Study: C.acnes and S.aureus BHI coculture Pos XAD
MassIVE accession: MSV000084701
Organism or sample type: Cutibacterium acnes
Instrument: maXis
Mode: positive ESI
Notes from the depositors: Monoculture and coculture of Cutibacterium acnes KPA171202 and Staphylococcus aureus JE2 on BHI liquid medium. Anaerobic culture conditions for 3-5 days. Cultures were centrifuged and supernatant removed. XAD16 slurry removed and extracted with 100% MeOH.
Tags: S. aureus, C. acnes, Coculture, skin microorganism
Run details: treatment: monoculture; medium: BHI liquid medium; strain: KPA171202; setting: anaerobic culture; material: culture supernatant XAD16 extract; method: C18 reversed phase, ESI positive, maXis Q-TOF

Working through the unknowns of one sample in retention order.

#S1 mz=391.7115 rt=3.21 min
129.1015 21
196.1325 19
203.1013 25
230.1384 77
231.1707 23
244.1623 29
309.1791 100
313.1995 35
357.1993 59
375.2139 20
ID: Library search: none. Formula: undetermined.

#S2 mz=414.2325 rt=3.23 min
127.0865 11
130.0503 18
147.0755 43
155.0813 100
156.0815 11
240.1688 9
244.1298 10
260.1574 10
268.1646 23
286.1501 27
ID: [M+H]+ of C18H31N5O6; a weak lead is CC(C)CC(NC(=O)CNC(=O)C1CCCN1)C(=O)NC(CCC(N)=O)C(=O)O or something close to it. Class: Polypeptides. Confidence 0.51.
Ranked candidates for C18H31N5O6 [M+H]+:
  CC(C)CC(NC(=O)CNC(=O)C1CCCN1)C(=O)NC(CCC(N)=O)C(=O)O: 19%
  CCC(C)C(NC(=O)CNC(=O)C1CCCN1)C(=O)NC(CCC(N)=O)C(=O)O (in silico): 5%
  none of these: 76%

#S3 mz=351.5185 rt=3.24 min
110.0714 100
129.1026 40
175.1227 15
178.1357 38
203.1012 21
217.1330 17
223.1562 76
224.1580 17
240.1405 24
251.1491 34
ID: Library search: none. Formula: undetermined. Low-mass fragments fit 129.1026 C6H13N2O+.

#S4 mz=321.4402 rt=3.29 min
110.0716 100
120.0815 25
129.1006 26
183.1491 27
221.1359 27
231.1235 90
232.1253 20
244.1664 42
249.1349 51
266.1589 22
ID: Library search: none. Formula: undetermined. Low-mass fragments fit 120.0815 C8H10N+. Often a marker: 120.0815 (phenylalanine immonium); isomers are possible.

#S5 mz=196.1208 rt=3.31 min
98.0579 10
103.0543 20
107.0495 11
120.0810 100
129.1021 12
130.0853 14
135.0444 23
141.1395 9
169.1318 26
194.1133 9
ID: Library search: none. Formula: undetermined. Low-mass fragments fit 120.0810 C8H10N+. Often a marker: 120.0810 (phenylalanine immonium); isomers are possible.

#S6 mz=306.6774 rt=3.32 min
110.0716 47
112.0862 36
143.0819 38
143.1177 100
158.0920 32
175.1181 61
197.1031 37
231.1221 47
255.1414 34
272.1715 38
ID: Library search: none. Formula: undetermined.

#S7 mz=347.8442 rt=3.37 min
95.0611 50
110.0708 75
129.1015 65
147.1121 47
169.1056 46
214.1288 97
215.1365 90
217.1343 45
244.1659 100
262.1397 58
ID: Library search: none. Formula: undetermined. Low-mass fragments fit 147.1121 C6H15N2O2+, 110.0708 C5H8N3+, 95.0611 C5H7N2+. Often a marker: 110.0708 (histidine immonium); isomers are possible.

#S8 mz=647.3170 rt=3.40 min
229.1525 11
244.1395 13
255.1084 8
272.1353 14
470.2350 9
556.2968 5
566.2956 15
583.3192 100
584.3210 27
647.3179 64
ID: Ion formula probably C26H47N8O9S+. Confidence 0.87.
